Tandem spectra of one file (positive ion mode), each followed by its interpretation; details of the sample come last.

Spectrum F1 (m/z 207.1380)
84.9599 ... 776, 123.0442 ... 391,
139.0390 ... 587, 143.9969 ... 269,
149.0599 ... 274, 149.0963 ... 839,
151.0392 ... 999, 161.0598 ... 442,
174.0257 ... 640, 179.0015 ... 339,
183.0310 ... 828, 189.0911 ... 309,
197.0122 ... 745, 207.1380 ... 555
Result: Ion C13H19O2+, likely [M+H]+ of C13H18O2; structure open. Much of the strong signal is not assigned to this ion. Retention 1.6 min.

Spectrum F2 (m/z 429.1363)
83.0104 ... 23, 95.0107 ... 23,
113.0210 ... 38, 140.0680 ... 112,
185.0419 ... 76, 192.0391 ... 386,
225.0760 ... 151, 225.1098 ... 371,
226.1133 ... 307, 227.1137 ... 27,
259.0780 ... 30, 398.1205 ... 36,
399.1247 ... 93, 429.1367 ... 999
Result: Mass differences fit CH2O to 399.1247. No formula scored well. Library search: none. Retention 1.4 min.

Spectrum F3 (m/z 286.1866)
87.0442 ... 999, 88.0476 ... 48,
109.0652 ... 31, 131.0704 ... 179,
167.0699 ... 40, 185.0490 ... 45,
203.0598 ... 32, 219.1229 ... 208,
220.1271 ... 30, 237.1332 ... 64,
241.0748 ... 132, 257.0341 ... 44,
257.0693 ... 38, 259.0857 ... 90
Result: Tentative composition C11H28NO7+. A better scan would help confirm this. Retention 1.4 min.
Peak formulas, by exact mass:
- 87.0442 = C4H7O2+
- 131.0704 = C6H11O3+
- 219.1229 = C10H19O5+ (CH9NO2 lost)
- 237.1332 = C10H21O6+ (CH7NO lost)
Chance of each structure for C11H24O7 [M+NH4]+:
- COC(O)COCCOCCOCCOCCO, p=10%
- other, p=90%

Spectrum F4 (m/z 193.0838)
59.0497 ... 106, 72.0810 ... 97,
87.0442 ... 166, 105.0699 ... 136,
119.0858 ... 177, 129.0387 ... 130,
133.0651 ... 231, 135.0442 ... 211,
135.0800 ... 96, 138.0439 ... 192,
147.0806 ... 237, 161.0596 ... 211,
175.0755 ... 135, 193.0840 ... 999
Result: Tentative composition C9H14NaO3+. This spectrum alone may not be enough to confirm it. Retention 1.5 min.

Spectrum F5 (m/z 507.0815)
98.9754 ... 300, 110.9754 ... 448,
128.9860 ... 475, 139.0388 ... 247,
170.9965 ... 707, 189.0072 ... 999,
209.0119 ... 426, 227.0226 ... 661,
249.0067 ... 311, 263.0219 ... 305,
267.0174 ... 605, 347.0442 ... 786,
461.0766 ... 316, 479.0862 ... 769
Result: Likely metal adduct ion. Retention 1.5 min.

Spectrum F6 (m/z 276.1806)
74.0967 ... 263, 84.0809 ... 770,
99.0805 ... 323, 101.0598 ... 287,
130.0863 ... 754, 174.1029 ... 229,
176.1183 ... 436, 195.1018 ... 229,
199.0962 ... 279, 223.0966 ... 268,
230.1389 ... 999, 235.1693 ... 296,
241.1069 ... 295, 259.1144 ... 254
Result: Ion formula C13H26NO5+; adduct and structure open. A better scan would help confirm this. Retention 1.5 min.
Peak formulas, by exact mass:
- 74.0967 = C4H12N+
- 84.0809 = C5H10N+
- 99.0805 = C6H11O+
- 101.0598 = C5H9O2+
- 130.0863 = C6H12NO2+
- 195.1018 = C11H15O3+ (C2H11NO2 lost)
- 199.0962 = C10H15O4+ (C3H11NO lost)
- 230.1389 = C11H20NO4+ (C2H6O lost)

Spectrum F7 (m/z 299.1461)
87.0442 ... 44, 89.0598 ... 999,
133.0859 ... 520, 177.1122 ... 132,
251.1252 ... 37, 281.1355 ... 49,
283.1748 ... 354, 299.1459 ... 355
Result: Tentative composition C15H23O6+. A better scan would help confirm this. Retention 1.5 min.
Peak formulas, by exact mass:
- 87.0442 = C4H7O2+
- 89.0598 = C4H9O2+
- 133.0859 = C6H13O3+
- 177.1122 = C8H17O4+
- 299.1459 = C15H23O6+ precursor

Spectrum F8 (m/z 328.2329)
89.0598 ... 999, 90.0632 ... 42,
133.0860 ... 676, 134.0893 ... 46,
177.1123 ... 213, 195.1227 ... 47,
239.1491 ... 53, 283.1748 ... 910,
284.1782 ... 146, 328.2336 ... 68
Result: [M+NH4]+ of C14H30O7; best candidate, uncertain: CCOCCOCCOCCOCCOCCOCCO. Likely class: Organooxygen compounds. Retention 1.6 min.
Peak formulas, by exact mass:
- 89.0598 = C4H9O2+
- 133.0860 = C6H13O3+
- 177.1123 = C8H17O4+
- 195.1227 = C8H19O5+
- 239.1491 = C10H23O6+ (C4H11NO lost)
- 283.1748 = C12H27O7+ (C2H7N lost)
- 328.2336 = C14H34NO7+ precursor
Chance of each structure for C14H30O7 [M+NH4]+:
- CCOCCOCCOCCOCCOCCOCCO, p=63%
- other, p=37%

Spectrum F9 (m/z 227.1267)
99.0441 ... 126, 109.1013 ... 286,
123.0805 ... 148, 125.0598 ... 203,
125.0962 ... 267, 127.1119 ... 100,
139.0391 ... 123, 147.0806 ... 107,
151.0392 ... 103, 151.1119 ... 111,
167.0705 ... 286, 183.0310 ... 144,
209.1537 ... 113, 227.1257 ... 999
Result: Ion formula C12H19O4+; adduct and structure open. A better scan would help confirm this. Retention 1.6 min.
Peak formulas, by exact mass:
- 99.0441 = C5H7O2+
- 109.1013 = C8H13+
- 125.0598 = C7H9O2+
- 127.1119 = C8H15O+
- 139.0391 = C7H7O3+ (C5H12O lost)
- 147.0806 = C10H11O+ (C2H8O3 lost)
- 151.1119 = C10H15O+ (C2H4O3 lost)
- 167.0705 = C9H11O3+ (C3H8O lost)
- 227.1257 = C12H19O4+ precursor

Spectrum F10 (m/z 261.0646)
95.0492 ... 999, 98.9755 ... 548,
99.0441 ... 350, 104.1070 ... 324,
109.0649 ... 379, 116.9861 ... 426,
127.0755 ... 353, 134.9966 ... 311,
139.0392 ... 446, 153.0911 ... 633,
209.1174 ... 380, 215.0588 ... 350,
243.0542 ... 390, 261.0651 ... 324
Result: Probably not a sample metabolite as such: calcium adduct ion, CaC9H17O6+. Retention 1.5 min.

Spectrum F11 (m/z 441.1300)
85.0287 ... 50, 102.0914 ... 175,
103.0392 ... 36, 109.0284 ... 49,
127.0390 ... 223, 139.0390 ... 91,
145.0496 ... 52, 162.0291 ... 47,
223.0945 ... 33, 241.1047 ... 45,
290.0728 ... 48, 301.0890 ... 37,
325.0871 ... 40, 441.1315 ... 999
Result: Small ions: 103.0392 C4H7O3+, 85.0287 C4H5O2+. No formula scored well. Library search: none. Retention 1.6 min.

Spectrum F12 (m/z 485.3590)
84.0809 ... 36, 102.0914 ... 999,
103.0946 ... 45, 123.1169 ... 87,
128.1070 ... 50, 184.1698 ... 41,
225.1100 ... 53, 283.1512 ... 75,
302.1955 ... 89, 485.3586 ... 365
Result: Likely CC1(C)CC(OC(=O)CCC(=O)OC2CC(C)(C)N(CCO)C(C)(C)C2)CC(C)(C)N1CCO (C26H48N2O6, [M+H]+). Likely class: Piperidines. Retention 1.5 min.
Peak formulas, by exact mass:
- 102.0914 = C5H12NO+
- 123.1169 = C9H15+
- 128.1070 = C7H14NO+
- 184.1698 = C11H22NO+ from *C1CC(C)(C)N(CCO)C(C)(C)C1
- 225.1100 = C7H17N2O6+
- 302.1955 = C15H28NO5+ from *OC(=O)CCC(=O)OC1CC(C)(C)N(CCO)C(C)(C)C1
- 485.3586 = C26H49N2O6+ precursor
Chance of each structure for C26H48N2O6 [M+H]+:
- CC1(C)CC(OC(=O)CCC(=O)OC2CC(C)(C)N(CCO)C(C)(C)C2)CC(C)(C)N1CCO, p=72%
- CCON1C(C)(C)CC(OC(=O)CCC(=O)OC2CC(C)(C)N(OCC)C(C)(C)C2)CC1(C)C, p=4%
- other, p=24%

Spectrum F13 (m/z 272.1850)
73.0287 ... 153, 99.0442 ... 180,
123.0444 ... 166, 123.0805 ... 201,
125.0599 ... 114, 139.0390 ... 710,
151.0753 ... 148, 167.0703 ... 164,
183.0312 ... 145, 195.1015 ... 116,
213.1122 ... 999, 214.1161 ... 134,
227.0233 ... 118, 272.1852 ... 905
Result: Ion C14H26NO4+, likely [M]+ of C14H26NO4; structure open. Retention 1.4 min.
Peak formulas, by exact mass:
- 73.0287 = C3H5O2+
- 99.0442 = C5H7O2+
- 123.0444 = C7H7O2+
- 125.0599 = C7H9O2+
- 139.0390 = C7H7O3+
- 195.1015 = C11H15O3+ (C3H11NO lost)
- 213.1122 = C11H17O4+ (C3H9N lost)
- 272.1852 = C14H26NO4+ precursor

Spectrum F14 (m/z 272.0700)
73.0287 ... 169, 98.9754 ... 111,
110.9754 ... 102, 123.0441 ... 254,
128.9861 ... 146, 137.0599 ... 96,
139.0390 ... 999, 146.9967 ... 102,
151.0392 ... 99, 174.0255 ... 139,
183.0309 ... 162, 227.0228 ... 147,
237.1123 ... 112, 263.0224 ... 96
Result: Small ions: 73.0287 C3H5O2+. Tentative formulas, best first: C10H14N3O4S+ 0.44. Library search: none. Retention 1.5 min.

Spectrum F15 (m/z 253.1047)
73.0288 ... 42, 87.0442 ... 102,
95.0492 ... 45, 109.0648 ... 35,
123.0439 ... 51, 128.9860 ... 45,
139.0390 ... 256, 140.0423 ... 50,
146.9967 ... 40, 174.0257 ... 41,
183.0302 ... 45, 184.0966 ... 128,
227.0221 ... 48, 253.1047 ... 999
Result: Ion C11H18NaO5+, likely [M+Na]+ of C11H18O5; structure open. Retention 1.4 min.
Peak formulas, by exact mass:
- 73.0288 = C3H5O2+
- 87.0442 = C4H7O2+
- 95.0492 = C6H7O+
- 109.0648 = C7H9O+
- 123.0439 = C7H7O2+
- 139.0390 = C7H7O3+
- 253.1047 = C11H18NaO5+ precursor

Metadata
Sample origin: Homo sapiens
MS platform: Q Exactive
Extract: ethanol-water (9:1)
Time: day 6
Method: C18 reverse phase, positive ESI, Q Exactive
Material: arm skin swab
Tags: SEED, untargeted metabolomics, fecal
MassIVE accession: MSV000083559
